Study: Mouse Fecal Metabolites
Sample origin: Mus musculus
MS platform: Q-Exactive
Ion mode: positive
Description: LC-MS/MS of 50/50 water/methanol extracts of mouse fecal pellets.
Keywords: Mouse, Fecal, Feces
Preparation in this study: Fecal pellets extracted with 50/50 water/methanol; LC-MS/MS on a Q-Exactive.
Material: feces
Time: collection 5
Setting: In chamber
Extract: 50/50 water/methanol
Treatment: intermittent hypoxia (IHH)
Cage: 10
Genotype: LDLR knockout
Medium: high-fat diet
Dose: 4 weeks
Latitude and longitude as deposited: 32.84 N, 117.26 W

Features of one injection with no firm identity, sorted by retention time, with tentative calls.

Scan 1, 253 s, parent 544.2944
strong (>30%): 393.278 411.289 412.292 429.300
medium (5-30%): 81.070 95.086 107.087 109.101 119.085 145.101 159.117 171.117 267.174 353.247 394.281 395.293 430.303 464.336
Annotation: Composition C27H46NO8S+; not identified further.

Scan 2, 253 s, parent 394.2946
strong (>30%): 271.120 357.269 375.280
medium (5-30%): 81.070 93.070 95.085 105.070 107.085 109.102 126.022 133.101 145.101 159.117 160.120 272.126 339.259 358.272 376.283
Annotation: Fragments with one fitting formula: 159.117 C12H15+, 145.101 C11H13+, 133.101 C10H13+, 109.102 C8H13+, 107.085 C8H11+, 105.070 C8H9+, 95.085 C7H11+, 93.070 C7H9+, 81.070 C6H9+.

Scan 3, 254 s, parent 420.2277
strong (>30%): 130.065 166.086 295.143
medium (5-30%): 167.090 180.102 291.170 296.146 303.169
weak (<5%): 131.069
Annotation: Ion formula probably C25H30N3O3+.
Peak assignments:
130.065 C9H8N+
166.086 C9H12NO2+
180.102 C10H14NO2+
291.170 C16H23N2O3+
295.143 C18H19N2O2+
303.169 C17H23N2O3+

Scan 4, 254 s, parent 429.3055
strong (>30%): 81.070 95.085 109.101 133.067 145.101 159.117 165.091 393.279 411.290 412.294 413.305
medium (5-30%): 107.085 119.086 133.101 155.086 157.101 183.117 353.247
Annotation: Fragments with one fitting formula: 159.117 C12H15+, 157.101 C12H13+, 155.086 C12H11+, 145.101 C11H13+, 133.101 C10H13+, 119.086 C9H11+, 109.101 C8H13+, 107.085 C8H11+, 95.085 C7H11+, 81.070 C6H9+.

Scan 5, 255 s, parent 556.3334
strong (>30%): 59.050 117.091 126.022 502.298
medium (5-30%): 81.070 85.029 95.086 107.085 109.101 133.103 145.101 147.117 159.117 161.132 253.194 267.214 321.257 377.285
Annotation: Ion formula probably C29H50NO7S+. This scan alone may not settle the call.
Peak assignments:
59.050 C3H7O+
81.070 C6H9+
85.029 C4H5O2+
95.086 C7H11+
107.085 C8H11+
109.101 C8H13+
117.091 C6H13O2+
126.022 C2H8NO3S+
145.101 C11H13+
147.117 C11H15+
159.117 C12H15+
161.132 C12H17+
253.194 C19H25+
267.214 C17H31S+
502.298 C29H44NO4S+

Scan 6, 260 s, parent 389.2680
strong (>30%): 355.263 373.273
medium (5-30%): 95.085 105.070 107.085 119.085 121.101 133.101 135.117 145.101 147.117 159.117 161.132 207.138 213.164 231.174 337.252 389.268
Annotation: Composition C24H37O4+; not identified further.
Peak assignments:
95.085 C7H11+
105.070 C8H9+
107.085 C8H11+
119.085 C9H11+
121.101 C9H13+
133.101 C10H13+
135.117 C10H15+
145.101 C11H13+
147.117 C11H15+
159.117 C12H15+
161.132 C12H17+
207.138 C13H19O2+
213.164 C16H21+
231.174 C16H23O+
389.268 precursor

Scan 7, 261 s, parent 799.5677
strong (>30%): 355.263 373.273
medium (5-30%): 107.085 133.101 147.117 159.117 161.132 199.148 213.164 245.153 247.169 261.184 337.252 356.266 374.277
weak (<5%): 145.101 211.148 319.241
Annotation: Ion formula probably C48H79O9+. This ion alone may not settle the call.
Peak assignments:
107.085 C8H11+
133.101 C10H13+
145.101 C11H13+
147.117 C11H15+
159.117 C12H15+
161.132 C12H17+
199.148 C15H19+
211.148 C16H19+
213.164 C16H21+
245.153 C16H21O2+
247.169 C16H23O2+
261.184 C17H25O2+
319.241 C24H31+
337.252 C24H33O+
355.263 C24H35O2+
373.273 C24H37O3+

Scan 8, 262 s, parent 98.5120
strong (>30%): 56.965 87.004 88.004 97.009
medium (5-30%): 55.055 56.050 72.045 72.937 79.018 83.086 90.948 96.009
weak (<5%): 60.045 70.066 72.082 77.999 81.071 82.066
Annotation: Not annotated.

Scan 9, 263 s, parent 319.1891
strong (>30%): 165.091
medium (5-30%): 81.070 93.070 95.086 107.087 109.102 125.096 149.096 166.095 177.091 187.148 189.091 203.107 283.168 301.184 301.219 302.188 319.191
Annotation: Likely formula C19H26O4 ([M+H]+, ion C19H27O4+).
Ranked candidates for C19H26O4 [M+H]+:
12% Cc1c(C)c2c(c(C)c1O)C=CC(C)(CCCC(C)C(=O)O)O2 (in silico)
88% something else
Peak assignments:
81.070 C6H9+
93.070 C7H9+
95.086 C7H11+
107.087 C8H11+
109.102 C8H13+
125.096 C8H13O+
149.096 C10H13O+
165.091 C10H13O2+
177.091 C11H13O2+
187.148 C14H19+
189.091 C12H13O2+
203.107 C13H15O2+
283.168 C19H23O2+
319.191 precursor

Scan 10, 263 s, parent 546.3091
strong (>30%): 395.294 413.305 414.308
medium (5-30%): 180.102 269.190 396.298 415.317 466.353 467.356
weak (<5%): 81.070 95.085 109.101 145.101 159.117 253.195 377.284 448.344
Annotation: Composition C27H48NO8S+; not identified further.

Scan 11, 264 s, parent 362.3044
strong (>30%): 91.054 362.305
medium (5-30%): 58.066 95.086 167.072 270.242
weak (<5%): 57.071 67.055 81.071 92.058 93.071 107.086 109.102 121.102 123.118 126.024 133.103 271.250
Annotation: Likely C[N+](C)(CCCCCCCCCCCCCC(=O)O)Cc1ccccc1 or a close isomer (C23H40NO2, [M]+).
Ranked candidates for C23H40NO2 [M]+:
72% C[N+](C)(CCCCCCCCCCCCCC(=O)O)Cc1ccccc1
28% something else
Peak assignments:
57.071 C4H9+
58.066 C3H8N+
67.055 C5H7+
81.071 C6H9+
91.054 C7H7+
93.071 C7H9+
95.086 C7H11+
109.102 C8H13+
123.118 C9H15+
270.242 C16H32NO2+
362.305 precursor

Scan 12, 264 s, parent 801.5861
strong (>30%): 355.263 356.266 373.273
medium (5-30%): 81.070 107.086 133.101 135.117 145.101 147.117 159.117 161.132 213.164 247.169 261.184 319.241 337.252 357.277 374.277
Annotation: Fragments with one fitting formula: 161.132 C12H17+, 159.117 C12H15+, 147.117 C11H15+, 145.101 C11H13+, 135.117 C10H15+, 133.101 C10H13+, 107.086 C8H11+, 81.070 C6H9+.

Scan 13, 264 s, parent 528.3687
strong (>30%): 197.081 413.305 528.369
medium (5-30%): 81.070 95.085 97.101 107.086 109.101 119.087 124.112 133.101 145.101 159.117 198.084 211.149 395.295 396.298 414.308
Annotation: Fragments with one fitting formula: 159.117 C12H15+, 145.101 C11H13+, 133.101 C10H13+, 124.112 C8H14N+, 109.101 C8H13+, 107.086 C8H11+, 97.101 C7H13+, 95.085 C7H11+, 81.070 C6H9+.

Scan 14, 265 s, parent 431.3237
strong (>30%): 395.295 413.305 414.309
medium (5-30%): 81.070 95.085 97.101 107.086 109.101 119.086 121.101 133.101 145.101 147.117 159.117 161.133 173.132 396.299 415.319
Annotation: Fragments with one fitting formula: 173.132 C13H17+, 161.133 C12H17+, 159.117 C12H15+, 147.117 C11H15+, 145.101 C11H13+, 133.101 C10H13+, 121.101 C9H13+, 119.086 C9H11+, 109.101 C8H13+, 107.086 C8H11+, 97.101 C7H13+, 95.085 C7H11+, 81.070 C6H9+.

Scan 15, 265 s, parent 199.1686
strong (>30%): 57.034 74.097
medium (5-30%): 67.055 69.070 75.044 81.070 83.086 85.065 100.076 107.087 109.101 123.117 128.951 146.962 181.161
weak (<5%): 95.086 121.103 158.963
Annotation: Likely formula C12H22O2 ([M+H]+, ion C12H23O2+).
Peak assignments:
57.034 C3H5O+
67.055 C5H7+
69.070 C5H9+
75.044 C3H7O2+
81.070 C6H9+
83.086 C6H11+
85.065 C5H9O+
95.086 C7H11+
107.087 C8H11+
109.101 C8H13+
123.117 C9H15+
